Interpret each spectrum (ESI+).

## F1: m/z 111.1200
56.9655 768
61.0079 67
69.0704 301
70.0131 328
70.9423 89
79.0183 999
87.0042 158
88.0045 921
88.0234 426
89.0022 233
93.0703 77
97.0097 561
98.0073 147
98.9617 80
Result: No confident match or formula. Elutes at 14.6 min.

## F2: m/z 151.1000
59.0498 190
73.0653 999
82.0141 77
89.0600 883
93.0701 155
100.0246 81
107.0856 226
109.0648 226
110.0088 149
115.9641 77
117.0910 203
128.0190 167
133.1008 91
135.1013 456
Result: Small ions: 107.0856 C8H11+, 93.0701 C7H9+. Elutes at 14.7 min.

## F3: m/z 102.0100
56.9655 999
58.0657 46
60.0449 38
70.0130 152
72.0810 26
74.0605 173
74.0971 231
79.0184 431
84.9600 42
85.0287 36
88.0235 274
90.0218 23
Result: Small ions: 79.0184 C5H3O+. Elutes at 14.7 min.

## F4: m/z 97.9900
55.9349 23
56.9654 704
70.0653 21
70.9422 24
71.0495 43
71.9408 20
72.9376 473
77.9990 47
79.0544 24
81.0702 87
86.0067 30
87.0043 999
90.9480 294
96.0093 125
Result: Reads as inorganic or metal-containing ion. This scan alone may not settle the call. Confidence 0.77. Elutes at 14.6 min.

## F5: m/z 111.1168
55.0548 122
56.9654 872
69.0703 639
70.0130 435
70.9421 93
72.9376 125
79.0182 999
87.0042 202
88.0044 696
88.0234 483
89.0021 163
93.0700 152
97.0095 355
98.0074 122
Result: Composition C8H15+; not identified further. This scan alone may not settle the call. Some main peaks are unassigned, so the spectrum may be mixed. Elutes at 14.7 min.

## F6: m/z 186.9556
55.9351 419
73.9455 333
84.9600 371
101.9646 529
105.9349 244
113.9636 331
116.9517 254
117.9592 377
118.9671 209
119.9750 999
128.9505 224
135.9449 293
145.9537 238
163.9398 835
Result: Reads as inorganic or metal-containing ion. Confidence 0.80. Elutes at 14.7 min.

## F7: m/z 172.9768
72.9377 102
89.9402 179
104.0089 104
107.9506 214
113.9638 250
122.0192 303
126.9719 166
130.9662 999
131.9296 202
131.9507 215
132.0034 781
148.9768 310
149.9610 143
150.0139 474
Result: Reads as inorganic or metal-containing ion. Confidence 0.80. Elutes at 14.6 min.

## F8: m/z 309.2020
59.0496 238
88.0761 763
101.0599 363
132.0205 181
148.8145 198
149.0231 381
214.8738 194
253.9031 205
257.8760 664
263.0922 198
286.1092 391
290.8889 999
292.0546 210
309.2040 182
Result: Composition C16H30NaO4+; not identified further. This ion alone may not settle the call. Elutes at 14.8 min.

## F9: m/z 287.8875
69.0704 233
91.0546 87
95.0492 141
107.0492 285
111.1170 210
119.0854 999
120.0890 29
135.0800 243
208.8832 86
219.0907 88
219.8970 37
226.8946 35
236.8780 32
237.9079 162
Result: Small ions: 69.0704 C5H9+. Elutes at 14.6 min.

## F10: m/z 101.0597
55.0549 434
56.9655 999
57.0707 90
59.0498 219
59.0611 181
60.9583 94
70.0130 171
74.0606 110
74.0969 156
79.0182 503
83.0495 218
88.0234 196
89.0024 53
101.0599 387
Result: Composition C5H9O2+; not identified further. May be an in-source fragment. Some main peaks are unassigned, so the spectrum may be mixed. Elutes at 14.7 min.

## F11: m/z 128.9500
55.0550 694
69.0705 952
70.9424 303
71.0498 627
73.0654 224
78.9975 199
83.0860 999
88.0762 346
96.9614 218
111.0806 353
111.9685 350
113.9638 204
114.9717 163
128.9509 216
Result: Tentative composition C2H3Cl2O2+. The call may need more than this one scan. Some main peaks are unassigned, so the spectrum may be mixed. Elutes at 14.7 min.

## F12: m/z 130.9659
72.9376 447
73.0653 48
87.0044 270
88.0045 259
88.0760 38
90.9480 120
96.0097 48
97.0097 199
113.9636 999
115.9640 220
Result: Likely iron adduct ion: FeC2H5NO2+. This scan alone may not settle the call. Confidence 0.94. Elutes at 14.7 min.

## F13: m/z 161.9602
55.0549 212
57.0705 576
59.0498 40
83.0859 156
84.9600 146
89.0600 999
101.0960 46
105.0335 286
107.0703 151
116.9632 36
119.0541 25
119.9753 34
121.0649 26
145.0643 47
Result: No annotation. Elutes at 14.6 min.

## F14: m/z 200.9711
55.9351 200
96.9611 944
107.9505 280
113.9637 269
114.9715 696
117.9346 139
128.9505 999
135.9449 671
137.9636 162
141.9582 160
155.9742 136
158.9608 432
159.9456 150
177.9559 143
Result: Reads as inorganic or metal-containing ion. Confidence 0.80. Elutes at 14.6 min.

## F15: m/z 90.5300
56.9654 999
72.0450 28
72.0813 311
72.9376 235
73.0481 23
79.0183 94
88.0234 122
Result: No annotation. Elutes at 14.7 min.

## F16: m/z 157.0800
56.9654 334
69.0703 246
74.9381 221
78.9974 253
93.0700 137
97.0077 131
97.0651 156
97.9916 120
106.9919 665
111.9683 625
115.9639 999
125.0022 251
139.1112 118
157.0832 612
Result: Small ions: 93.0700 C7H9+, 69.0703 C5H9+. Elutes at 14.7 min.

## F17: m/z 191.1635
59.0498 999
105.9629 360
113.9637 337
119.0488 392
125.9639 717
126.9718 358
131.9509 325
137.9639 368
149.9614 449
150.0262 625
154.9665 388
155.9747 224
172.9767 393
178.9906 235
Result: Composition C10H23O3+; not identified further. This scan alone may not settle the call. Some main peaks are unassigned, so the spectrum may be mixed. Elutes at 14.5 min.

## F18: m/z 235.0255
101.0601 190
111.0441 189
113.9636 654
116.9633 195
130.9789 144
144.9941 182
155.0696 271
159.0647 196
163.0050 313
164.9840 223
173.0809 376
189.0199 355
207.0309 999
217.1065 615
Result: Likely iron adduct ion: FeC7H15O5+. Confidence 0.90. Elutes at 14.6 min.

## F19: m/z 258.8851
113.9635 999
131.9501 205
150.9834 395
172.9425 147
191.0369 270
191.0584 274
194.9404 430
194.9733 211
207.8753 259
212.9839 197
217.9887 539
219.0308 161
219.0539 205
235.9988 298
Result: Reads as inorganic or metal-containing ion. Confidence 0.80. Elutes at 14.6 min.

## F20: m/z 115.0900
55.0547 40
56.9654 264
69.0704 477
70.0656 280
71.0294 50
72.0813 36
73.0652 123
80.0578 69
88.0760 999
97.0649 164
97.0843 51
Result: Not annotated. Elutes at 14.8 min.

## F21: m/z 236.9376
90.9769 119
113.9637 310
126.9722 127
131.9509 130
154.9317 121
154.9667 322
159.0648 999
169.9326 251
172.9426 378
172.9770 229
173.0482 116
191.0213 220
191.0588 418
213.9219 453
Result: Reads as inorganic or metal-containing ion. This scan alone may not settle the call. Confidence 0.78. Elutes at 14.7 min.

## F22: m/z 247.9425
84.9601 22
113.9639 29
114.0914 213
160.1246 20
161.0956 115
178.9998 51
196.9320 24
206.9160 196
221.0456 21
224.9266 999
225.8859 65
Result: Likely iron adduct ion: FeC6H8O5S+. Confidence 0.64. Elutes at 14.6 min.

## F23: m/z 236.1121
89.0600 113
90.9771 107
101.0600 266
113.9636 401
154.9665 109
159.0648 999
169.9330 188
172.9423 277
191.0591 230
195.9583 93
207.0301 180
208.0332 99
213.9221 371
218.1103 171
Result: [M+NH4]+ of C9H14O6; best candidate, uncertain: triacetin, CC(=O)OCC(COC(C)=O)OC(C)=O. Some main peaks are unassigned, so the spectrum may be mixed. Elutes at 14.7 min.

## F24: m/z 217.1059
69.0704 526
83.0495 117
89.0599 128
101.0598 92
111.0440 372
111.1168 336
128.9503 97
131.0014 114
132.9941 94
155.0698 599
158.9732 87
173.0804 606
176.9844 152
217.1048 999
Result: Formula candidates: C10H17O5+ (56% of fragment height). Top candidate: [M+H]+ of C10H16O5. If C10H17O5+: fragment formulas: 173.0804 C8H13O4+, 155.0698 C8H11O3+, 111.1168 C8H15+, 111.0440 C6H7O2+, 101.0598 C5H9O2+, 89.0599 C4H9O2+, 83.0495 C5H7O+, 69.0704 C5H9+. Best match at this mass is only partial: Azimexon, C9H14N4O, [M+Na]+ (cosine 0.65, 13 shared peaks). Elutes at 14.6 min.

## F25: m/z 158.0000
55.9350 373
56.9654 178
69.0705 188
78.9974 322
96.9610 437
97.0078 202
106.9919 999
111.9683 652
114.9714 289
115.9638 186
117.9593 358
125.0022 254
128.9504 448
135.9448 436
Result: Reads as inorganic or metal-containing ion. This scan alone may not settle the call. Confidence 0.78. Elutes at 14.6 min.

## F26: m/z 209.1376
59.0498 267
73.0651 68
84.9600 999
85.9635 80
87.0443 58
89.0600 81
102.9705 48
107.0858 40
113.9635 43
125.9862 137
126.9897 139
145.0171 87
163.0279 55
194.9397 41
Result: Composition C9H21O5+; not identified further. Some main peaks are unassigned, so the spectrum may be mixed. Elutes at 14.6 min.

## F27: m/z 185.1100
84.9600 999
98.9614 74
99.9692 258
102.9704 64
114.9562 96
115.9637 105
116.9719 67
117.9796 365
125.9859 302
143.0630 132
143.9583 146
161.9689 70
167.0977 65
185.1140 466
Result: Mass differences fit C3H6 to 143.0630. Elutes at 14.8 min.

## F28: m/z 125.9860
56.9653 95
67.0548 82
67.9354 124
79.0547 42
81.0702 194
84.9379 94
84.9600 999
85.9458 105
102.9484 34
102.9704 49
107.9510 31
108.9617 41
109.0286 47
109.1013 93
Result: No confident match or formula. Elutes at 14.5 min.

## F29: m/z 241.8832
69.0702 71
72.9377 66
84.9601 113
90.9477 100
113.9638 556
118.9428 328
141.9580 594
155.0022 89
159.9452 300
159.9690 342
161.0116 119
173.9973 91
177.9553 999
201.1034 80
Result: Reads as inorganic or metal-containing ion. Confidence 0.80. Elutes at 14.6 min.

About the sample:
The study covers: Bacteria, Fungi
Acquired on: Q Exactive Plus
Preparation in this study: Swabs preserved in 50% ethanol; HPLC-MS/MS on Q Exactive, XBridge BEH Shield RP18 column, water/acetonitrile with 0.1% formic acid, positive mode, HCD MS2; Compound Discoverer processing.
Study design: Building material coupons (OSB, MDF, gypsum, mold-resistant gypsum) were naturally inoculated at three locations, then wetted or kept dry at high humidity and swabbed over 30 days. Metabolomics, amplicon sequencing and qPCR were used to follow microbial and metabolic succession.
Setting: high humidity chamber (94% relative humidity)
Material: building material coupon swab
Data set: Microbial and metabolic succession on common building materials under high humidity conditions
